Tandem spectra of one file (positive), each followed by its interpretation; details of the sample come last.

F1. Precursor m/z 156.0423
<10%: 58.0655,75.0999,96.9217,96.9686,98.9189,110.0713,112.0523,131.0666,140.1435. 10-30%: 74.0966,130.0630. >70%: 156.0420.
Losses from the precursor: CO2 to 112.0523. Observed at 15 s.

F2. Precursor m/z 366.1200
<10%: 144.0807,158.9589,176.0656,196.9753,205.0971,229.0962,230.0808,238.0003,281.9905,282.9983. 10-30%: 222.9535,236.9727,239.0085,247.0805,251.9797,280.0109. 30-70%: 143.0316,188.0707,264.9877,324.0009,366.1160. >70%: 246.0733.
Likely metal adduct ion. Observed at 22 s.

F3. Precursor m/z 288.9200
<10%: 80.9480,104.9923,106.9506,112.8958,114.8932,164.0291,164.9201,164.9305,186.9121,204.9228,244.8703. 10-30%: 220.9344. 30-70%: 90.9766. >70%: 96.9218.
Likely inorganic or metal-containing ion. Observed at 14 s.

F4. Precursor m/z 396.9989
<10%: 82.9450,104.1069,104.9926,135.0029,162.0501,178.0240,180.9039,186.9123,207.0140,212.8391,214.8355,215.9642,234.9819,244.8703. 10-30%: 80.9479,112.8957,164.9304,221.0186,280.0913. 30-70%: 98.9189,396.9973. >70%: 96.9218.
Likely inorganic or metal-containing ion. A better scan would help confirm this. Observed at 17 s.

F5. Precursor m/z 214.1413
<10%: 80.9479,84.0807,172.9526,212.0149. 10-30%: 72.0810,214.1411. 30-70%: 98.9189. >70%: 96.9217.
The ion is C9H21NNaO3+. This ion alone may not settle the call. Much of the strong signal is not assigned to this ion. Observed at 18 s.

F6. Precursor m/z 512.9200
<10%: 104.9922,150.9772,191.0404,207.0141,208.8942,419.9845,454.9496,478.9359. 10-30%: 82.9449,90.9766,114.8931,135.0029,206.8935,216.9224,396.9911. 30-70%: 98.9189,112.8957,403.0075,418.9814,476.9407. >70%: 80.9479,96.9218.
Likely inorganic or metal-containing ion. Observed at 16 s.

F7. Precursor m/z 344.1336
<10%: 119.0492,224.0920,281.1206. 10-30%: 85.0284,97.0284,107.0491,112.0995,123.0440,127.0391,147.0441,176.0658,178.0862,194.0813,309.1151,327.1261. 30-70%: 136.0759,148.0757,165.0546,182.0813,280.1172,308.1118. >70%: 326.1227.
Likely N-Fructosyl tyrosine, O=C(O)C(Cc1ccc(O)cc1)NCC1(O)OC(CO)C(O)C1O or a close isomer (C15H21NO8, [M+H]+). Likely class: Carboxylic acids and derivatives. Observed at 21 s.
Peaks:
  85.0284 C4H5O2+
  97.0284 C5H5O2+
  107.0491 C7H7O+
  119.0492 C8H7O+
  123.0440 C7H7O2+
  127.0391 C6H7O3+
  136.0759 C8H10NO+
  147.0441 C9H7O2+
  148.0757 C9H10NO+
  165.0546 C9H9O3+
  178.0862 C10H12NO2+
  182.0813 C9H12NO3+
  194.0813 C10H12NO3+
  224.0920 C11H14NO4+
  280.1172 C14H18NO5+ loss of CH2O2 + H2O
  308.1118 C15H18NO6+ loss of 2 H2O
  326.1227 C15H20NO7+ loss of H2O
Possible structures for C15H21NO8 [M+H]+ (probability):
  26% N-Fructosyl tyrosine, O=C(O)C(Cc1ccc(O)cc1)NCC1(O)OC(CO)C(O)C1O
  15% N-(1-deoxy-fructopyranos-1-yl)-tyrosine betaine, O=C(O)C(Cc1ccc(O)cc1)NCC1(O)OCC(O)C(O)C1O
  3% O=C(O)C(Cc1ccc(O)cc1)NCC(=O)C(O)C(O)C(O)CO
  56% not listed

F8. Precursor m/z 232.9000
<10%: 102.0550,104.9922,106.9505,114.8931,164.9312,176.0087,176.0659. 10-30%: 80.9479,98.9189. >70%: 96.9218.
Likely inorganic or metal-containing ion. Observed at 17 s.

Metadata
Organism or sample type: Homo sapiens
Acquired on: Q Exactive
Study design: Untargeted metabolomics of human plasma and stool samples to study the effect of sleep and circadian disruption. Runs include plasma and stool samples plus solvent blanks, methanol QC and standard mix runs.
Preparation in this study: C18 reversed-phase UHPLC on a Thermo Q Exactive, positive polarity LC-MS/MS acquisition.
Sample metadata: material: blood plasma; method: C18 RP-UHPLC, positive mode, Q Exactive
Dataset: ONR HumanStudy
Accession: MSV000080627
